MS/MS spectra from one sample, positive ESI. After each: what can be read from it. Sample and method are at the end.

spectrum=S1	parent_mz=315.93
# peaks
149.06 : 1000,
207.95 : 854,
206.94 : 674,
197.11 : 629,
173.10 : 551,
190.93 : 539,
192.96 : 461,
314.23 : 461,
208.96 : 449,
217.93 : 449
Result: Likely inorganic or metal-containing ion. tR 4.4 min.

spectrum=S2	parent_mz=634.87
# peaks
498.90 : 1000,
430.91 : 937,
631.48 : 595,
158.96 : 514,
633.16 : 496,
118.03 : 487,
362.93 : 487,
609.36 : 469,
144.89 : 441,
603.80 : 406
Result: Likely inorganic or metal-containing ion. tR 8.4 min.

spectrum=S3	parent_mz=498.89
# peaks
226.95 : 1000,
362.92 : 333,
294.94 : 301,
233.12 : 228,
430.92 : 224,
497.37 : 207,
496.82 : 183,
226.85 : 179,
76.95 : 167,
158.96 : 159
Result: Likely inorganic or metal-containing ion. tR 8.5 min.

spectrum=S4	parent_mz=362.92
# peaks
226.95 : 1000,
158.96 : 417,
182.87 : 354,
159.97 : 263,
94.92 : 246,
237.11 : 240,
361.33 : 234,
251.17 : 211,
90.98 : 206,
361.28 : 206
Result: Likely inorganic or metal-containing ion. tR 8.6 min.

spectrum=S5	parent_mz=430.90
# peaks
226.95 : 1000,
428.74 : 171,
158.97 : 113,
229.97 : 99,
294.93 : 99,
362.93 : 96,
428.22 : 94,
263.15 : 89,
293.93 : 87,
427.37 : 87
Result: Likely inorganic or metal-containing ion. tR 8.6 min.

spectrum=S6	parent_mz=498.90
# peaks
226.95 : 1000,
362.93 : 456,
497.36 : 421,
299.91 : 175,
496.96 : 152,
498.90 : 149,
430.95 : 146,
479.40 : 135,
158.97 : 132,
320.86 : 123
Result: Likely inorganic or metal-containing ion. tR 8.8 min.

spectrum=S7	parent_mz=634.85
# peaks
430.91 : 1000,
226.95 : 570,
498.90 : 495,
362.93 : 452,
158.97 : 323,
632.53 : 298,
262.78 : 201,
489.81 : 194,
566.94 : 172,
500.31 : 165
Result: Likely inorganic or metal-containing ion. tR 8.9 min.

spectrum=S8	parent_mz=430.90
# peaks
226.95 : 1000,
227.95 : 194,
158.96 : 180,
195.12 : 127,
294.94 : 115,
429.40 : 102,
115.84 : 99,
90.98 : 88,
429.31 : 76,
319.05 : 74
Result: Likely inorganic or metal-containing ion. tR 9.0 min.

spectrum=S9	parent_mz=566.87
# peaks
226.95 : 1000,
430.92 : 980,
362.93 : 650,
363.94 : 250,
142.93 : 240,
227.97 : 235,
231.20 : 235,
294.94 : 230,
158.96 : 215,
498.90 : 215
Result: Likely inorganic or metal-containing ion. tR 9.0 min.

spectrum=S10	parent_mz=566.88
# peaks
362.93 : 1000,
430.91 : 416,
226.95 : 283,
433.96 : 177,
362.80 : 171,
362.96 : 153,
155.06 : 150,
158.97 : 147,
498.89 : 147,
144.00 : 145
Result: Likely inorganic or metal-containing ion. tR 9.1 min.

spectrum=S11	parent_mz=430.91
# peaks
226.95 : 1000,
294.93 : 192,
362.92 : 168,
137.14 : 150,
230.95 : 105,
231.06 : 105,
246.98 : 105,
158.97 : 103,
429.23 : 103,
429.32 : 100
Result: Likely inorganic or metal-containing ion. tR 9.2 min.

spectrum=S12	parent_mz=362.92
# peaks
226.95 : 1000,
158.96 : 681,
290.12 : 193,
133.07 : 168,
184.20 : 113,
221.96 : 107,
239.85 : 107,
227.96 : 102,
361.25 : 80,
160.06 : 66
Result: Likely inorganic or metal-containing ion. tR 9.3 min.

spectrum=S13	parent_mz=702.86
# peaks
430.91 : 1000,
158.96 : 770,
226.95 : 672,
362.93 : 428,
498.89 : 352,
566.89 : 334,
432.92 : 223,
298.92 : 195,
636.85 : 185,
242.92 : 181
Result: Reads as salt cluster ion (C10H6O16F6Na9+). A better scan would help confirm this. tR 9.4 min.

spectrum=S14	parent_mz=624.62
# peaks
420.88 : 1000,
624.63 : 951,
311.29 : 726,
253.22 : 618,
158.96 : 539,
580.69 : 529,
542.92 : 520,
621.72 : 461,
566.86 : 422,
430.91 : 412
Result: Likely inorganic or metal-containing ion. tR 9.5 min.

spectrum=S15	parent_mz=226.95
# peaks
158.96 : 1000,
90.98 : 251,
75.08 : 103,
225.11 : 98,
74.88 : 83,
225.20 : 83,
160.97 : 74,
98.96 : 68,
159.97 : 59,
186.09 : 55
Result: Likely inorganic or metal-containing ion. tR 9.8 min.

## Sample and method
Sample origin: Homo sapiens
Acquired on: maXis
Preparation in this study: Skin swabs extracted in 50% ethanol, analysed by LC-MS/MS on a Bruker maXis qTOF.
Material: facial skin swab
Time: day 1
Project: 3D molecular analysis of skin surface Time Course -man-Face. MS/MS Data
Repository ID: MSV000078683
